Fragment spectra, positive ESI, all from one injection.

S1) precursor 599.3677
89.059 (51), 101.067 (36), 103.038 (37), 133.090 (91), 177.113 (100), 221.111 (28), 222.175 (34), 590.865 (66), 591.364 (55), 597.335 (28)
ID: Low-mass fragments fit 103.038 C4H7O3+, 89.059 C4H9O2+. RT 3.6 min.

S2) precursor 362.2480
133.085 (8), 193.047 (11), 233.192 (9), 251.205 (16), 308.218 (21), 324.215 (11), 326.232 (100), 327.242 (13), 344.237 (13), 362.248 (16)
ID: Mass differences fit H2O to 344.237, 3 H2O to 308.218. RT 3.2 min.

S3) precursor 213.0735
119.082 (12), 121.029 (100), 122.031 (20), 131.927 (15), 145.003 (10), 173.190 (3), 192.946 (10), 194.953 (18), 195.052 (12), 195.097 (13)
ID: Tentative composition C10H13O5+. This scan alone may not settle the call. RT 2.1 min.

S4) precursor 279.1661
86.096 (100, C5H12N+), 120.084 (8), 166.085 (19, C9H12NO2+), 204.135 (7), 205.058 (6), 212.853 (4), 232.108 (5), 236.149 (6), 245.213 (4), 279.169 (68, C15H23N2O3+ (precursor))
ID: [M+H]+ of C15H22N2O3; probably H-Ile-Phe, CCC(C)C(N)C(=O)NC(Cc1ccccc1)C(=O)O or a near isomer. Class: Carboxylic acids and derivatives. Confidence 0.72. RT 2.6 min.
Possible structures for C15H22N2O3 [M+H]+ (probability): 34% H-Ile-Phe, CCC(C)C(N)C(=O)NC(Cc1ccccc1)C(=O)O; 22% H-Leu-Phe-OH, CC(C)CC(N)C(=O)NC(Cc1ccccc1)C(=O)O; 44% something else

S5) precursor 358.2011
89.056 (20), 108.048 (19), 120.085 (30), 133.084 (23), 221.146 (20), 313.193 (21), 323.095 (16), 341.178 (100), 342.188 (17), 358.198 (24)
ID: Tentative composition C21H28NO4+. This scan alone may not settle the call. RT 2.3 min.

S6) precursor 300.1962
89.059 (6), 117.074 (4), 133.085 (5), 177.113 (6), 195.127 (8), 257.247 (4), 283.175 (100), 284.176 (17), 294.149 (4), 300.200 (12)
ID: Tentative composition C19H26NO2+. Some main peaks are unassigned, so the spectrum may be mixed. RT 2.0 min.

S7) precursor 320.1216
155.967 (49), 171.093 (96, C11H11N2+), 172.096 (43), 187.108 (54), 188.073 (100), 206.101 (45), 285.085 (59, C15H13N2O4+ (H2O + NH3 lost)), 286.084 (78, C14H12N3O4+ (CH6O lost)), 303.137 (50), 303.999 (51)
ID: Tentative composition C15H18N3O5+. Confidence 0.58. RT 2.1 min.
Possible structures for C15H17N3O5 [M+H]+ (probability): 39% aspartyltryptophan, NC(CC(=O)O)C(=O)NC(Cc1c[nH]c2ccccc12)C(=O)O; 6% Tryptophyl-Aspartate, NC(Cc1c[nH]c2ccccc12)C(=O)NC(CC(=O)O)C(=O)O; 55% something else

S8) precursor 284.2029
134.095 (7), 151.037 (8), 172.013 (13), 177.114 (10), 222.096 (9), 239.149 (100, C10H23O6+ (C2H7N lost)), 240.152 (9), 241.155 (10), 267.166 (8), 284.206 (33, C12H30NO6+ (precursor))
ID: Ion C12H30NO6+, likely [M+NH4]+ of C12H26O6; structure open. Class: Organooxygen compounds. This scan alone may not settle the call. Confidence 0.81. RT 1.8 min.
Possible structures for C12H26O6 [M+NH4]+ (probability): 44% 3,6,9,12,15-Pentaoxaheptadecan-1-ol, CCOCCOCCOCCOCCOCCO; 56% something else

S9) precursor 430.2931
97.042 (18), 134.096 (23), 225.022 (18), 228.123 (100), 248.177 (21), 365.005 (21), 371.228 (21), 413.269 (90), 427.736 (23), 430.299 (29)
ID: Mass differences fit NH3 to 413.269. Formula candidates: C21H40N3O6+ (score 0.20, explains 57%). RT 3.1 min.

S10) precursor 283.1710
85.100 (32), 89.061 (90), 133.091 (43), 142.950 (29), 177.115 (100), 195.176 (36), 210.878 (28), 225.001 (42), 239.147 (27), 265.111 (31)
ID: Low-mass fragments fit 89.061 C4H9O2+, 85.100 C6H13+. RT 1.9 min.

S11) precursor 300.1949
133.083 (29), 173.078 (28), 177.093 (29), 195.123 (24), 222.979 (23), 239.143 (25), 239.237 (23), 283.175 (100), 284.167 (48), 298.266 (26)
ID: Tentative composition C19H26NO2+. This scan alone may not settle the call. Some main peaks are unassigned, so the spectrum may be mixed. RT 1.9 min.

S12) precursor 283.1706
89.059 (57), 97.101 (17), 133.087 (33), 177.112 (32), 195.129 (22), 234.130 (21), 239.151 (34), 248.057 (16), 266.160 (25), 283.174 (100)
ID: Low-mass fragments fit 97.101 C7H13+, 89.059 C4H9O2+. RT 2.0 min.

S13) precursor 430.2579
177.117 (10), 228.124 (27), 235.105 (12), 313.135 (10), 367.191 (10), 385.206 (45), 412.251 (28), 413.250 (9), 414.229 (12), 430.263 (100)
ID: No annotation. RT 2.5 min.

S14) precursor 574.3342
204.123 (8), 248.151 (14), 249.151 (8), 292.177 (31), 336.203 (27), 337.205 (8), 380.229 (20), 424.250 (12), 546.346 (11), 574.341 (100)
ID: Formula candidates: C32H48NO8+ (score 0.13, explains 93%). RT 2.8 min.

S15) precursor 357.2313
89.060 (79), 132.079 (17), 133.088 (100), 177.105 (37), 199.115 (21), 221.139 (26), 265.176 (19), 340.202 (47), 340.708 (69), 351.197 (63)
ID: Mass differences fit NH3 to 340.202. Low-mass fragments fit 89.060 C4H9O2+. RT 3.1 min.

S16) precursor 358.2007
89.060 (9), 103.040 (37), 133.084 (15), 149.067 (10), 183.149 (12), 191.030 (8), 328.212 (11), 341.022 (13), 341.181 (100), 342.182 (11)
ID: Tentative composition C21H28NO4+. This scan alone may not settle the call. Some main peaks are unassigned, so the spectrum may be mixed. RT 2.3 min.

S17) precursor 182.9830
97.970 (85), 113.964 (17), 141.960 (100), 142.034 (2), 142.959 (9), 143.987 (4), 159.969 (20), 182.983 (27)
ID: Reads as inorganic or metal-containing ion. Confidence 0.80. RT 1.9 min.

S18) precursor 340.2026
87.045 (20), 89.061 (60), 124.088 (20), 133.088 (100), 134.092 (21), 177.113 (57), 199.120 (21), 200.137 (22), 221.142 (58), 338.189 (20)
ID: Low-mass fragments fit 89.061 C4H9O2+, 87.045 C4H7O2+. RT 3.1 min.

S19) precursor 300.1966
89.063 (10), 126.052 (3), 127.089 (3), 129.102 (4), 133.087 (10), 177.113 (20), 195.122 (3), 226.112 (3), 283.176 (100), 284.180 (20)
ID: Tentative composition C19H26NO2+. This scan alone may not settle the call. Some main peaks are unassigned, so the spectrum may be mixed. RT 2.2 min.

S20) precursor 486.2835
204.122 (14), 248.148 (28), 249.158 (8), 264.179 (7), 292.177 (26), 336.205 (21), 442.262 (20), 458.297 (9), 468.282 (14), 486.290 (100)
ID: No annotation. RT 2.6 min.

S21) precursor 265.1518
113.980 (7), 120.082 (100, C8H10N+), 122.087 (41), 136.074 (40, C8H10NO+), 147.083 (27), 189.245 (7), 247.138 (18)
ID: [M+H]+ of C14H20N2O3; probably Phenylalanylvaline, CC(C)C(NC(=O)C(N)Cc1ccccc1)C(=O)O or a near isomer. This scan alone may not settle the call. Confidence 0.75. RT 2.1 min.
Possible structures for C14H20N2O3 [M+H]+ (probability): 75% Phenylalanylvaline, CC(C)C(NC(=O)C(N)Cc1ccccc1)C(=O)O; 25% something else

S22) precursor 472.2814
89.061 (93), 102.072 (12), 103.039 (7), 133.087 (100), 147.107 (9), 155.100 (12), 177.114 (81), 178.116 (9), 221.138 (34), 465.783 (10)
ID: Low-mass fragments fit 89.061 C4H9O2+. RT 3.4 min.

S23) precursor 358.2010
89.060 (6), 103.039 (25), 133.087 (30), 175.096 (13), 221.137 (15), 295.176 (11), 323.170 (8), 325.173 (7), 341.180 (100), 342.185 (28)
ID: Tentative composition C21H28NO4+. This scan alone may not settle the call. RT 2.3 min.

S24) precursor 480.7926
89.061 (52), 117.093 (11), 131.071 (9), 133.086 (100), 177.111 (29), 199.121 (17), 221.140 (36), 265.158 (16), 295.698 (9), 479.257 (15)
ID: Low-mass fragments fit 89.061 C4H9O2+. RT 3.4 min.

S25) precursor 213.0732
121.028 (100, C7H5O2+ (C3H8O3 lost)), 121.076 (2), 122.034 (13), 169.086 (7, C9H13O3+ (CO2 lost)), 196.068 (6)
ID: Tentative composition C10H13O5+. This scan alone may not settle the call. Confidence 0.59. RT 2.1 min.
Possible structures for C10H12O5 [M+H]+ (probability): 15% 2,3-dihydroxypropyl 4-hydroxybenzoate, O=C(OCC(O)CO)c1ccc(O)cc1; 7% 2,3-dihydroxypropyl 2-hydroxybenzoate, O=C(OCC(O)CO)c1ccccc1O; 78% something else

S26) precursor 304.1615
144.079 (15, C10H10N+), 159.091 (44, C10H11N2+), 175.121 (18, C11H15N2+), 186.131 (16), 188.073 (39), 189.072 (16, C15H9+), 205.096 (55, C11H13N2O2+ (C5H9NO lost)), 282.935 (15), 287.139 (76, C16H19N2O3+ (NH3 lost)), 304.162 (100, C16H22N3O3+ (precursor))
ID: Tentative composition C16H22N3O3+. This scan alone may not settle the call. Confidence 0.71. RT 2.4 min.

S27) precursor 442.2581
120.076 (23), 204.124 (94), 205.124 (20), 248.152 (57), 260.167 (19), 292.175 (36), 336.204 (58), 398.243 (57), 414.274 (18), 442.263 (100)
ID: Formula candidates: C19H41NO8P+ (score 0.12, explains 88%). RT 2.5 min.

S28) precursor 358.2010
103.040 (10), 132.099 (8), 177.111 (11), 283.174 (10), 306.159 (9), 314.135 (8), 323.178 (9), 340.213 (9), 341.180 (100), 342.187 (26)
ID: Tentative composition C21H28NO4+. This scan alone may not settle the call. RT 2.2 min.

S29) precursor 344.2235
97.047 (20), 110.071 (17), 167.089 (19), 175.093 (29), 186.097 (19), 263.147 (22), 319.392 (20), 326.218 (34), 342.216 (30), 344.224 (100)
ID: Tentative composition C14H34NO8+. This scan alone may not settle the call. RT 2.0 min.

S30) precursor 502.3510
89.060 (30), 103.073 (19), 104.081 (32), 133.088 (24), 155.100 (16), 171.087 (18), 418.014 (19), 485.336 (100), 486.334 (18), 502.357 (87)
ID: Low-mass fragments fit 104.081 C3H10N3O+, 89.060 C4H9O2+. RT 3.7 min.

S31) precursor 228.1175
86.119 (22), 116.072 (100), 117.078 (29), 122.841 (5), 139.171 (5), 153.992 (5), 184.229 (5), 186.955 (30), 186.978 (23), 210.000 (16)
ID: Tentative composition C9H19NNaO4+. This ion alone may not settle the call. RT 1.8 min.

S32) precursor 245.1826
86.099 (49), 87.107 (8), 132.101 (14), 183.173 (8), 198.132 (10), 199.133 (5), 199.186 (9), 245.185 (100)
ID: Ion formula C12H25N2O3+; adduct and structure open. This scan alone may not settle the call. RT 2.4 min.

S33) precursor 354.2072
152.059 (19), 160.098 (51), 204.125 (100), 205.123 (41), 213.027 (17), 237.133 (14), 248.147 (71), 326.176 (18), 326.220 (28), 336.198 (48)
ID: Mass differences fit H2O to 336.198, C2H4 to 326.176. RT 2.3 min.

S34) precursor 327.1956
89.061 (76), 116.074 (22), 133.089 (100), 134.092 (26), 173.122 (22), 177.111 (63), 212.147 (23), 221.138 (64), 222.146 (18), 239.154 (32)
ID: Tentative composition C18H31O3S+. This scan alone may not settle the call. RT 2.3 min.

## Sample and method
Species: Homo sapiens
Acquired on: maXis
Preparation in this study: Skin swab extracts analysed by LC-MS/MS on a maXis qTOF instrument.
Material: skin swab extract
Title: skin swabs
